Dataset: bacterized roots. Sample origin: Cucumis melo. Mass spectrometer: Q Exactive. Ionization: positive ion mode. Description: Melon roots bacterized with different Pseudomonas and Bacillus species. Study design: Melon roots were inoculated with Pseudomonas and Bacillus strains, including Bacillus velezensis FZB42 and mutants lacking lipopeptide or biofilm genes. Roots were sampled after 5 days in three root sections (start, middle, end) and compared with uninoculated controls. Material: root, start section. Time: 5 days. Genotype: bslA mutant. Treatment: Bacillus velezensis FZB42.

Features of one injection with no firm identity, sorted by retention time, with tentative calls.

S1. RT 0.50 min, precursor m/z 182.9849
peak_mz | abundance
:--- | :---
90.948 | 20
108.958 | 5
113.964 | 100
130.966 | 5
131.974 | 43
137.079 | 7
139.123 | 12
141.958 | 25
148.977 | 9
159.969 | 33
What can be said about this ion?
Likely inorganic or metal-containing ion. Confidence 0.80.

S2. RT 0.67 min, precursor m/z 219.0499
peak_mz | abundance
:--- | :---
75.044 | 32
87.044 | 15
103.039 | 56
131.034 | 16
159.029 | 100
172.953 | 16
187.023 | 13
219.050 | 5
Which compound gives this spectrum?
Ion C8H11O7+, likely [M+H]+ of C8H10O7; structure open. Confidence 0.74.
Annotated peaks: 75.044 = C3H7O2+; 87.044 = C4H7O2+; 103.039 = C4H7O3+; 131.034 = C5H7O4+ (C3H4O3 lost); 159.029 = C6H7O5+ (C2H4O2 lost); 187.023 = C7H7O6+ (CH4O lost); 219.050 = C8H11O7+ precursor

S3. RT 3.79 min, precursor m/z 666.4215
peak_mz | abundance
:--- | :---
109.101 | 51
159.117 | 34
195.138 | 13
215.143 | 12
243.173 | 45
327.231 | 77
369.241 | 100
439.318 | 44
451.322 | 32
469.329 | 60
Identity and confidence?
Ion C36H60NO10+, likely [M+NH4]+ of C36H56O10; structure open. Confidence 0.90.
Annotated peaks: 109.101 = C8H13+; 159.117 = C12H15+; 195.138 = C12H19O2+; 215.143 = C15H19O+; 243.173 = C17H23O+; 327.231 = C22H31O2+; 369.241 = C24H33O3+; 439.318 = C29H43O3+; 469.329 = C30H45O4+

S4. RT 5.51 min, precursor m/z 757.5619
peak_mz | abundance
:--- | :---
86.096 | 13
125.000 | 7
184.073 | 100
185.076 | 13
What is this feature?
Ion formula probably C42H79NO8P+. The selected precursor is its M+1 isotope peak. Confidence 0.65.

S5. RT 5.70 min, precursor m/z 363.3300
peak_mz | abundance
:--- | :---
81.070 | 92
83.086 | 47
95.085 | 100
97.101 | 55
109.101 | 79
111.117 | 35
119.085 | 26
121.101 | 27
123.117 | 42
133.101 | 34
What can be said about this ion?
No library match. No formula scored well. Small ions: 133.101 C10H13+, 123.117 C9H15+, 121.101 C9H13+, 119.085 C9H11+, 111.117 C8H15+, 109.101 C8H13+, 97.101 C7H13+, 95.085 C7H11+, 83.086 C6H11+, 81.070 C6H9+.

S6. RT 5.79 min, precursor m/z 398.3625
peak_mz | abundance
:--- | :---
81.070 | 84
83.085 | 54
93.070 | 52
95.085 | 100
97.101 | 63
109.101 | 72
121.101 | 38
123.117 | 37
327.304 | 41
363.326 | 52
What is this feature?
Ion formula probably C24H48NO3+. Another ion of the same compound would help confirm this. Confidence 0.65.
Annotated peaks: 81.070 = C6H9+; 83.085 = C6H11+; 93.070 = C7H9+; 95.085 = C7H11+; 97.101 = C7H13+; 109.101 = C8H13+; 121.101 = C9H13+; 123.117 = C9H15+; 327.304 = C24H39+ (H9NO3 lost); 363.326 = C24H43O2+ (H2O + NH3 lost)

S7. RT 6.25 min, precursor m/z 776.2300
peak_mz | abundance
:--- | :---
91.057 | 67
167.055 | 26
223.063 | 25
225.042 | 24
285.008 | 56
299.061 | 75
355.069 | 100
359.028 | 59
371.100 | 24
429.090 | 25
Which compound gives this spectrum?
Likely siloxane background ion. Confidence 0.95.

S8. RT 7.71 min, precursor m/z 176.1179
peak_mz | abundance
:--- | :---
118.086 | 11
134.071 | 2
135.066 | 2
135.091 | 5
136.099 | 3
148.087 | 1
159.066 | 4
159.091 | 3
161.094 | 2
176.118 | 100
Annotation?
The ion is C10H14N3+.

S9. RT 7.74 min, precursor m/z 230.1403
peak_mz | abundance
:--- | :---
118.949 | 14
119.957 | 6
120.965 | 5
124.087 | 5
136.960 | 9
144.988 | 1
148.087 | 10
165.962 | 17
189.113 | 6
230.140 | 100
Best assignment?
Ion formula probably C12H16N5+. Another ion of the same compound would help confirm this.
